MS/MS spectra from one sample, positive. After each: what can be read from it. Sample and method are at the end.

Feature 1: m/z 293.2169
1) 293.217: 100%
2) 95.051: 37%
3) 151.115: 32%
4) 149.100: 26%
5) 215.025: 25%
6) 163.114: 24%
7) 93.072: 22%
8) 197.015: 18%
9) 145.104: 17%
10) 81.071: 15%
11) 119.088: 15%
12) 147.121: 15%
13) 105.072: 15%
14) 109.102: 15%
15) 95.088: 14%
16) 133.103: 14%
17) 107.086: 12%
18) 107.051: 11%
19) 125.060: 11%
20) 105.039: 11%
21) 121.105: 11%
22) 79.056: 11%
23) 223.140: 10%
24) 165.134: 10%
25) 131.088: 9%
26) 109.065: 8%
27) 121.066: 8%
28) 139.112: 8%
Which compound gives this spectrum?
Fragments with one fitting formula: 93.072 C7H9+, 81.071 C6H9+. tR 4.9 min.

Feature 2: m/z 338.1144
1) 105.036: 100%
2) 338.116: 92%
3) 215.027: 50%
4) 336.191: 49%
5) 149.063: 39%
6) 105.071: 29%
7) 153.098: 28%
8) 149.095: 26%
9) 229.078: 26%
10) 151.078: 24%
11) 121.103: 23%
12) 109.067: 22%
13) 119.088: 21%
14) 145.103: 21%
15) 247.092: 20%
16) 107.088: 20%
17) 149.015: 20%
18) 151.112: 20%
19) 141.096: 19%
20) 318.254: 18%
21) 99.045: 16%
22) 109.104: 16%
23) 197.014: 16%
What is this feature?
Fragments with one fitting formula: 121.103 C9H13+, 109.067 C7H9O+. tR 4.9 min.

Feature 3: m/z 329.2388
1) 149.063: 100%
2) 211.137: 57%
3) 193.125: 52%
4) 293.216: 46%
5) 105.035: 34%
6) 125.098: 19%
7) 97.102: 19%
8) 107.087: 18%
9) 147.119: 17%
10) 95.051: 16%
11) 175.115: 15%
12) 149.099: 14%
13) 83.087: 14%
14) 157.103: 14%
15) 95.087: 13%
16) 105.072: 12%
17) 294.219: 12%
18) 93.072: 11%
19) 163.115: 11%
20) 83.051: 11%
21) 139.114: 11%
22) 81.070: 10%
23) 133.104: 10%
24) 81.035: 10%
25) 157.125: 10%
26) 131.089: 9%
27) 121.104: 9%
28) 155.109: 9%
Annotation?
Neutral losses: 2 H2O to 293.216. Fragments with one fitting formula: 107.087 C8H11+, 97.102 C7H13+, 95.087 C7H11+, 93.072 C7H9+, 83.087 C6H11+, 83.051 C5H7O+. tR 5.0 min.

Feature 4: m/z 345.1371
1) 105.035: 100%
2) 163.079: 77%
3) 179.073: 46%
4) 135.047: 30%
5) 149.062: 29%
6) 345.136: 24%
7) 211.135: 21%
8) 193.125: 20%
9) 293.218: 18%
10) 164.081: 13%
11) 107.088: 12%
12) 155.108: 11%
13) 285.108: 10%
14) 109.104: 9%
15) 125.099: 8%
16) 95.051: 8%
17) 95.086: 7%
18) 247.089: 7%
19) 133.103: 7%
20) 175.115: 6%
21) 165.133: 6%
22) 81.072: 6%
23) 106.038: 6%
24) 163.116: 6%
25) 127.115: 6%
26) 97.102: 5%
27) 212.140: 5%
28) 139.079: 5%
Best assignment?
Fragments with one fitting formula: 97.102 C7H13+, 95.086 C7H11+, 81.072 C6H9+. tR 5.0 min.

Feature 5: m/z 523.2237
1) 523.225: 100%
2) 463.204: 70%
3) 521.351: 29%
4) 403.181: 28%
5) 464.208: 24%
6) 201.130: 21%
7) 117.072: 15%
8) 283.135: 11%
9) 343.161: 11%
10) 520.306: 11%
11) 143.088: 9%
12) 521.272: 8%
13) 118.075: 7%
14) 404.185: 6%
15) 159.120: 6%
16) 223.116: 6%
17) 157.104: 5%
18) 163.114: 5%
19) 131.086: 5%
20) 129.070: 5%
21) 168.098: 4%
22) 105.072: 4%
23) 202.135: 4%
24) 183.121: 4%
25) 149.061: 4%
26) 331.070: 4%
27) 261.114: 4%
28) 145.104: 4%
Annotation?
Neutral losses: C2H4O2 to 463.204, C6H12O6 to 343.161. tR 5.0 min.

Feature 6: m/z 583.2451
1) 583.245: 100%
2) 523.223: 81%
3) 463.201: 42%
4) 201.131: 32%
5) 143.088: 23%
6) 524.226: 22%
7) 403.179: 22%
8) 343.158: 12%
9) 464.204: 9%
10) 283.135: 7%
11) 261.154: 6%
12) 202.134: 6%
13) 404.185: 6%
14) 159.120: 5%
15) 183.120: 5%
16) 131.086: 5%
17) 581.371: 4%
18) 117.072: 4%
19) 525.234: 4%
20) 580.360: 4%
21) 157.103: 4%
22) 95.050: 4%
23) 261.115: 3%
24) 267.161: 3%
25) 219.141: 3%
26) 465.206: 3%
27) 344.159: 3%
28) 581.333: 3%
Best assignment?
Ion formula probably C28H39O13+. A better scan would help confirm this. Confidence 0.68. tR 5.1 min.
Annotated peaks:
  95.050: C6H7O+
  117.072: C9H9+
  131.086: C10H11+
  157.103: C12H13+
  283.135: C18H19O3+
  403.179: C22H27O7+
  463.201: C24H31O9+
  523.223: C26H35O11+
  525.234: C26H37O11+
  583.245: C28H39O13+ (precursor)

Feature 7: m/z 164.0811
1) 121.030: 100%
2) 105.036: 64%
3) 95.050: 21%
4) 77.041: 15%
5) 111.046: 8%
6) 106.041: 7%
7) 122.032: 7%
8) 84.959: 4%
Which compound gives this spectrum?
Ion formula probably C8H10N3O+. Much of the strong signal is not assigned to this ion. tR 5.1 min.

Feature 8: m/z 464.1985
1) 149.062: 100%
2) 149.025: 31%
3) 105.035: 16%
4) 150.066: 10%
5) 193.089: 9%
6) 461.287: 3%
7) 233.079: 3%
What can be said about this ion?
C23H30NO9+; most likely C23H26O9 as [M+NH4]+. No structure assigned. Much of the strong signal is not assigned to this ion. tR 5.1 min.

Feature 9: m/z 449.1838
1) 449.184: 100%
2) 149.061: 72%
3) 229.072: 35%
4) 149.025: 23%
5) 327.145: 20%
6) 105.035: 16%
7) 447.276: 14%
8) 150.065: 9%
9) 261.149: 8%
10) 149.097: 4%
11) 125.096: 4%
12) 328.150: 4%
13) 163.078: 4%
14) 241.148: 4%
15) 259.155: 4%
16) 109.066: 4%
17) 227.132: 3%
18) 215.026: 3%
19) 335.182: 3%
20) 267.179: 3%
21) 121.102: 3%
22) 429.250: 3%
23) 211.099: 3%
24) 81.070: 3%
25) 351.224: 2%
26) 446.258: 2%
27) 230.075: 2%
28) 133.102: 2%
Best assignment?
Ion formula probably C21H30NaO9+. Confidence 0.51. tR 5.2 min.
Annotated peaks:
  105.035: C7H5O+
  109.066: C7H9O+
  121.102: C9H13+
  125.096: C8H13O+
  149.025: C8H5O3+
  149.061: C9H9O2+
  149.097: C10H13O+
  229.072: C10H13O6+
  335.182: C17H28NaO5+
  449.184: C21H30NaO9+ (precursor)

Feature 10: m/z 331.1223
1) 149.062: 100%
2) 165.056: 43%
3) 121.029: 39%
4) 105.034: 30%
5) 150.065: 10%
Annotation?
C18H19O6+; most likely C18H18O6 as [M+H]+. No structure assigned. Class: Benzene and substituted derivatives. A better scan would help confirm this. Confidence 0.89. tR 5.2 min.
Annotated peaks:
  105.034: C7H5O+
  121.029: C7H5O2+
  149.062: C9H9O2+
  165.056: C9H9O3+
Structure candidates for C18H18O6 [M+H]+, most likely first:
  0.14 O=C(OCCOCCOC(=O)c1ccc(O)cc1)c1ccccc1 (in silico)
  0.05 O=C(OCCOCCOC(=O)c1ccccc1O)c1ccccc1 (in silico)
  0.81 other

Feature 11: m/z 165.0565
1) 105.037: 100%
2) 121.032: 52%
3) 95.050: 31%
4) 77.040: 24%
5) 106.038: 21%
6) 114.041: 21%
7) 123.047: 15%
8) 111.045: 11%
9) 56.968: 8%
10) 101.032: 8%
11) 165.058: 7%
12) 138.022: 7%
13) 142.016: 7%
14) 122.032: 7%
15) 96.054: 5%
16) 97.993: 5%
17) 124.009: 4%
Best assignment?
Ion formula probably C9H9O3+. A better scan would help confirm this. Much of the strong signal is not assigned to this ion. tR 5.2 min.

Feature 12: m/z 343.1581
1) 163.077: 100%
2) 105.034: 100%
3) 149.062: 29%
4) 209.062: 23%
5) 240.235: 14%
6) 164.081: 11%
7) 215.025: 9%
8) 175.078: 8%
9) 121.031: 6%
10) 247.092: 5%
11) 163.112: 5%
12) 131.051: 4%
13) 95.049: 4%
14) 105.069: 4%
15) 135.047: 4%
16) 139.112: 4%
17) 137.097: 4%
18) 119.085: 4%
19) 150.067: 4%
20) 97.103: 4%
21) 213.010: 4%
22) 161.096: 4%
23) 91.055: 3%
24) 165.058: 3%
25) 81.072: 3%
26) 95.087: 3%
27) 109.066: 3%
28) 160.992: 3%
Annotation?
Tentatively Di(propylene glycol) dibenzoate, CC(COCC(C)OC(=O)c1ccccc1)OC(=O)c1ccccc1 or a related isomer (C20H22O5, [M+H]+). A better scan would help confirm this. Confidence 0.70. tR 5.2 min.
Annotated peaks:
  95.049: C6H7O+
  105.034: C7H5O+
  105.069: C8H9+
  137.097: C9H13O+
  139.112: C9H15O+
  149.062: C9H9O2+
  163.077: C10H11O2+
  163.112: C11H15O+
  209.062: C14H9O2+
Structure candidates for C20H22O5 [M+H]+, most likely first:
  0.36 Di(propylene glycol) dibenzoate, CC(COCC(C)OC(=O)c1ccccc1)OC(=O)c1ccccc1
  0.11 3-(3-benzoyloxypropoxy)propyl benzoate, O=C(OCCCOCCCOC(=O)c1ccccc1)c1ccccc1
  0.11 2-(2-benzoyloxypropoxy)propyl benzoate, CC(COC(=O)c1ccccc1)OCC(C)OC(=O)c1ccccc1
  0.05 2-(1-benzoyloxypropan-2-yloxy)propyl benzoate, CC(COC(=O)c1ccccc1)OC(C)COC(=O)c1ccccc1
  0.37 other

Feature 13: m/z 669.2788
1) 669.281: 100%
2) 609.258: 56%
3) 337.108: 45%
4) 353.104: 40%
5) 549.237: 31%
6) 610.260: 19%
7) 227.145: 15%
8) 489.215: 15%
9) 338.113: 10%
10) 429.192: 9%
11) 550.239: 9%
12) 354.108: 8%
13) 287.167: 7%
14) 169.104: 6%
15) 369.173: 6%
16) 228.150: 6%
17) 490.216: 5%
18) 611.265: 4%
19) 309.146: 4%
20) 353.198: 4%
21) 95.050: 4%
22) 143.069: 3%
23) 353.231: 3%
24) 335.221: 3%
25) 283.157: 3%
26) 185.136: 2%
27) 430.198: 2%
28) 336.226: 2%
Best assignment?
Ion formula probably C30H46NaO15+. Confidence 0.69. tR 5.3 min.
Annotated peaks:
  95.050: C6H7O+
  227.145: C16H19O+
  283.157: C15H23O5+
  287.167: C18H23O3+
  353.198: C19H29O6+
  369.173: C15H29O10+
  429.192: C22H30NaO7+
  669.281: C30H46NaO15+ (precursor)

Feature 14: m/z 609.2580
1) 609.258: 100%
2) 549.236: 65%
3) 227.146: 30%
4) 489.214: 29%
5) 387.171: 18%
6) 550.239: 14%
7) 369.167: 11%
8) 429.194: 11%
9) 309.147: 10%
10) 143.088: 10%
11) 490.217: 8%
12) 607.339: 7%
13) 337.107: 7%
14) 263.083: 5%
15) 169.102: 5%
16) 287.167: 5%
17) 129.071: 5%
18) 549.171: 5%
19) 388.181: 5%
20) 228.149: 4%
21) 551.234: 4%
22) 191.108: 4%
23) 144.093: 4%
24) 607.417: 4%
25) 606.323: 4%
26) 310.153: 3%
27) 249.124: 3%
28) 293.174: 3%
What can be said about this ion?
C28H42NaO13+; most likely C28H42O13 as [M+Na]+. No structure assigned. A better scan would help confirm this. Confidence 0.90. tR 5.3 min.
Annotated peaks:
  129.071: C10H9+
  169.102: C13H13+
  191.108: C12H15O2+
  227.146: C16H19O+
  249.124: C16H18NaO+
  287.167: C18H23O3+
  337.107: C11H22NaO10+
  369.167: C20H26NaO5+
  609.258: C28H42NaO13+ (precursor)

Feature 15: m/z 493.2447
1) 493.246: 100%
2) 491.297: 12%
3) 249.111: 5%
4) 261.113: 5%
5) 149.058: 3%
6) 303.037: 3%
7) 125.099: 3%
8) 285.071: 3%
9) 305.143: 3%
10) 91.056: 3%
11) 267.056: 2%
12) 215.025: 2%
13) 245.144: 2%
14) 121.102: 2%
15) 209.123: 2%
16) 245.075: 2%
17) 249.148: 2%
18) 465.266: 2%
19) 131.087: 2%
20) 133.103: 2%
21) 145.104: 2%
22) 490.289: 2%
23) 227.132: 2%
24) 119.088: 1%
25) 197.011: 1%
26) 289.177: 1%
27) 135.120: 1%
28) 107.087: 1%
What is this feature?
Ion formula probably C24H38NaO9+. A better scan would help confirm this. tR 5.3 min.

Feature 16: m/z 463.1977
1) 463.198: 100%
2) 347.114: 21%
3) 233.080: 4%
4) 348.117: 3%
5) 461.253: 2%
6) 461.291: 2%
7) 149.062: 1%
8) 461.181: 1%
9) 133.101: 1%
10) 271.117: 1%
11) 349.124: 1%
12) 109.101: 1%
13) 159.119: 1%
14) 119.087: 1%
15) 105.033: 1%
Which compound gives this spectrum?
Ion formula probably C22H32NaO9+. Confidence 0.62. tR 5.3 min.
Annotated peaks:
  347.114: C16H20NaO7+
  463.198: C22H32NaO9+ (precursor)

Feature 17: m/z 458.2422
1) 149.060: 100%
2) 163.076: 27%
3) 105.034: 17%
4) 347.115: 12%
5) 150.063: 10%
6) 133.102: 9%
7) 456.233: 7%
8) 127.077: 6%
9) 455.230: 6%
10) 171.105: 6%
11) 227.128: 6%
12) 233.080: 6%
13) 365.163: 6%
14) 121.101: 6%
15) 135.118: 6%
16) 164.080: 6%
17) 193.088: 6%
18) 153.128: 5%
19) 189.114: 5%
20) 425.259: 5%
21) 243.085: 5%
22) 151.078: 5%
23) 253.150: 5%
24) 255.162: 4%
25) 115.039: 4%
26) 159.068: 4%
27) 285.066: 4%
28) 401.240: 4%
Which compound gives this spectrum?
C22H36NO9+; most likely C22H32O9 as [M+NH4]+. No structure assigned. A better scan would help confirm this. Confidence 0.72. tR 5.4 min.
Annotated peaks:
  105.034: C7H5O+
  115.039: C5H7O3+
  121.101: C9H13+
  127.077: C7H11O2+
  133.102: C10H13+
  135.118: C10H15+
  149.060: C9H9O2+
  153.128: C10H17O+
  163.076: C10H11O2+
  189.114: C9H17O4+
  193.088: C11H13O3+
  227.128: C12H19O4+
  233.080: C13H13O4+
  243.085: C11H15O6+
  255.162: C14H23O4+
  365.163: C19H25O7+

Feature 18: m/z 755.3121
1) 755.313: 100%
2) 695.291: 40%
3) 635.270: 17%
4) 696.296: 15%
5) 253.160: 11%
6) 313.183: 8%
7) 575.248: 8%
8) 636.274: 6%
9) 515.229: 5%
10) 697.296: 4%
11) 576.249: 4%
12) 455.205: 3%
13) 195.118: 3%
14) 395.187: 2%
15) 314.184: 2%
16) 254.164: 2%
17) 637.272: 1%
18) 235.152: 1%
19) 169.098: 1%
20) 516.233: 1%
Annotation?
Ion formula probably C34H52NaO17+. Confidence 0.67. tR 5.5 min.
Annotated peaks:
  195.118: C15H15+
  253.160: C18H21O+
  455.205: C24H32NaO7+
  575.248: C28H40NaO11+
  755.313: C34H52NaO17+ (precursor)

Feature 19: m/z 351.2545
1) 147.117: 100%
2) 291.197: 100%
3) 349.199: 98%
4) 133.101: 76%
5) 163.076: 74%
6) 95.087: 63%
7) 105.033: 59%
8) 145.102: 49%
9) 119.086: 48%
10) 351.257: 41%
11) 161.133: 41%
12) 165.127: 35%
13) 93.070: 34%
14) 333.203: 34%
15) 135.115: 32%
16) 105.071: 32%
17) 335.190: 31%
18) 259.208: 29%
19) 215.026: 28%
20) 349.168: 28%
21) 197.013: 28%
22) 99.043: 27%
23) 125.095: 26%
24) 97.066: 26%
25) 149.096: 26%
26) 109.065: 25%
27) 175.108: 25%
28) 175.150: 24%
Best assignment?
Ion formula probably C21H35O4+. Confidence 0.86. tR 5.5 min.
Annotated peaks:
  93.070: C7H9+
  95.087: C7H11+
  97.066: C6H9O+
  99.043: C5H7O2+
  105.033: C7H5O+
  105.071: C8H9+
  109.065: C7H9O+
  119.086: C9H11+
  125.095: C8H13O+
  133.101: C10H13+
  145.102: C11H13+
  147.117: C11H15+
  149.096: C10H13O+
  161.133: C12H17+
  163.076: C10H11O2+
  165.127: C11H17O+
  175.150: C13H19+
  259.208: C18H27O+
  291.197: C18H27O3+
  351.257: C21H35O4+ (precursor)
Structure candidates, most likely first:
  0.15 Tetrahydrocorticosterone, CC12CC(O)C3C(CCC4CC(O)CCC43C)C1CCC2C(=O)CO as [M+H]+
  0.04 C=CC1(CO)CCC2C(C)(CCC3C(C)(C(=O)OC)CCCC23C)O1 as [M+H]+
  0.04 Beta-Cortol, CC12CCC(O)CC1CCC1C2C(O)CC2(C)C1CCC2(O)C(O)CO as [M+H-H2O]+
  0.77 other

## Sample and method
Sample origin: Homo sapiens
Instrument: maXis
Preparation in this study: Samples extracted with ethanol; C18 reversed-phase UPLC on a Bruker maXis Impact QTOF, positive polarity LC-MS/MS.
Clinical group: healthy late preterm infant
Method: C18 RP-UPLC maXis Impact positive mode
Material: feces
